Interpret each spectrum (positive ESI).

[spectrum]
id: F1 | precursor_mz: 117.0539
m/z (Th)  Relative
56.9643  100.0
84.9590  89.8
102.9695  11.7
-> Best ion formula, uncertain: C5H9O3+. The call may need more than this one scan. Much of the strong signal is not assigned to this ion. It comes off at 4.2 min.

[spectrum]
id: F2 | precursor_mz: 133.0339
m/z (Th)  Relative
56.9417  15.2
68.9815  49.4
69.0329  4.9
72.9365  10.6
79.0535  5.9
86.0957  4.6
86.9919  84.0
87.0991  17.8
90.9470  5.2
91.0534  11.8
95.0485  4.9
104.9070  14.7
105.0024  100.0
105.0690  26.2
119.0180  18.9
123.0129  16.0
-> Probably not a sample metabolite as such: magnesium adduct ion, MgC3H9O4+. Confidence 0.97. It comes off at 4.2 min.

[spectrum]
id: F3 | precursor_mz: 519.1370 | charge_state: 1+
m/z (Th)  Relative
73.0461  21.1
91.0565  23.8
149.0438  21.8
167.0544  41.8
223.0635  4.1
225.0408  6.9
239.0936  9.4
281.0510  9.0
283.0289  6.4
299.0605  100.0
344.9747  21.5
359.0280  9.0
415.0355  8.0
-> Reads as siloxane background ion. Confidence 0.95. It comes off at 4.2 min.

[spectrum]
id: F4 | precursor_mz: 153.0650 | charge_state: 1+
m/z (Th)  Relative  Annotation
53.0382  27.2  C4H5+ (C3H4N2O2 lost)
54.0335  21.2  C3H4N+ (C4H5NO2 lost)
55.0538  59.9  C4H7+ (C3H2N2O2 lost)
56.9643  79.7
59.9400  38.7
67.0537  34.7  C5H7+ (C2H2N2O2 lost)
68.0489  28.9  C4H6N+ (C3H3NO2 lost)
70.0645  41.7  C4H8N+ (C3HNO2 lost)
79.0536  30.9  C6H7+ (CH2N2O2 lost)
80.0488  81.1  C5H6N+ (C2H3NO2 lost)
81.0699  28.5  C6H9+ (CN2O2 lost)
82.0644  30.9  C5H8N+ (C2HNO2 lost)
83.0487  39.7  C5H7O+ (C2H2N2O lost)
83.0725  47.8
84.0439  23.5  C4H6NO+ (C3H3NO lost)
84.0800  36.1
84.9590  49.6
85.9624  31.7
92.0489  27.5  C6H6N+ (CH3NO2 lost)
94.0645  52.1  C6H8N+ (CHNO2 lost)
98.0593  33.7  C5H8NO+ (C2HNO lost)
108.0437  34.7  C6H6NO+ (CH3NO lost)
108.0799  100.0
109.0473  21.4
109.1002  28.9
110.0592  65.3  C6H8NO+ (HNCO lost)
111.0624  49.0
112.0386  28.9  C5H6NO2+ (C2H3N lost)
112.0750  32.7
126.0538  58.7  C6H8NO2+ (HCN lost)
126.0906  56.9
127.0578  61.2
136.0385  22.6  C7H6NO2+ (NH3 lost)
136.0745  66.6
136.1108  22.1
153.0687  34.9
-> C7H9N2O2+; most likely C7H8N2O2 as [M+H]+. No structure assigned. Confidence 0.75. It comes off at 4.2 min.
Possible structures for C7H8N2O2 [M+H]+ (probability): 11% N1-Methyl-2-pyridone-5-carboxamide, Cn1cc(C(N)=O)ccc1=O; 89% something else

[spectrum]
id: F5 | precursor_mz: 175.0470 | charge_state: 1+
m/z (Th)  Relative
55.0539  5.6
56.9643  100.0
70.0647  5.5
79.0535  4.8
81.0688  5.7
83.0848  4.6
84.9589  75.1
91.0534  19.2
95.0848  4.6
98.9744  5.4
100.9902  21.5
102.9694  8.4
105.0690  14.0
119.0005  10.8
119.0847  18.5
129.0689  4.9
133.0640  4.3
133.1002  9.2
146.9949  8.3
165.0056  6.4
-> Composition C7H8N2NaO2+; not identified further. Another ion of the same compound would help confirm this. Much of the strong signal is not assigned to this ion. It comes off at 4.2 min.

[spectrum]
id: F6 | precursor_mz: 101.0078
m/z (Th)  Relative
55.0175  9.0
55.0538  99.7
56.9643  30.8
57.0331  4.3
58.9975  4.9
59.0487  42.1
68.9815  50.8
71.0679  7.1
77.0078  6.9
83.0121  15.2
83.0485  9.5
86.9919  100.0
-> Probably not a sample metabolite as such: magnesium adduct ion, MgC2H5O3+. This scan alone may not settle the call. Confidence 0.95. It comes off at 4.2 min.

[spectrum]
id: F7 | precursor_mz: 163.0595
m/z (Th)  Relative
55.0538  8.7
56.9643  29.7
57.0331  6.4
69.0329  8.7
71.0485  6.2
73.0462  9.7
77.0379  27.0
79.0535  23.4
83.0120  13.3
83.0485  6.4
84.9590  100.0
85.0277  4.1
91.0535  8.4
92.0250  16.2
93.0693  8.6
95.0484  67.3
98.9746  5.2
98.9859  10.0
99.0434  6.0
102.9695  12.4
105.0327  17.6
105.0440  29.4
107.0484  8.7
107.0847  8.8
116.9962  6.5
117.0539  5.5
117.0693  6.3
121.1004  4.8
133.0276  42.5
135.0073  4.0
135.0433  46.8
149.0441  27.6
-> Best ion formula, uncertain: C6H11O5+. It comes off at 4.2 min.

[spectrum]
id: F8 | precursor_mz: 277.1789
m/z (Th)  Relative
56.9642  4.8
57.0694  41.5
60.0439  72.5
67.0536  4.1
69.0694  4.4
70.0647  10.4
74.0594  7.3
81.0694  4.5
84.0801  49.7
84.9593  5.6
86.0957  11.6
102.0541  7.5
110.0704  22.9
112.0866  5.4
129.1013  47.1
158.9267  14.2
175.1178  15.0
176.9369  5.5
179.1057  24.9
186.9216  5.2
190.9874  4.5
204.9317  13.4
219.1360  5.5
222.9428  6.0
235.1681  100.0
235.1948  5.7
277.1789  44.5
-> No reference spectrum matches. No confident formula. Losses from the precursor: C2H2O to 235.1681. Fragments with one fitting formula: 129.1013 C6H13N2O+, 86.0957 C5H12N+, 84.0801 C5H10N+, 74.0594 C3H8NO+, 70.0647 C4H8N+, 60.0439 C2H6NO+, 57.0694 C4H9+. It comes off at 4.2 min.

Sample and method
Organism or sample type: Homo sapiens
Instrument: Orbitrap Fusion Lumos
Material: plasma (NIST RM 8231 suite)
Extract: cold ethanol protein precipitation
Group: suite 3 material A
Method: C18 HSS T3, positive mode
Project: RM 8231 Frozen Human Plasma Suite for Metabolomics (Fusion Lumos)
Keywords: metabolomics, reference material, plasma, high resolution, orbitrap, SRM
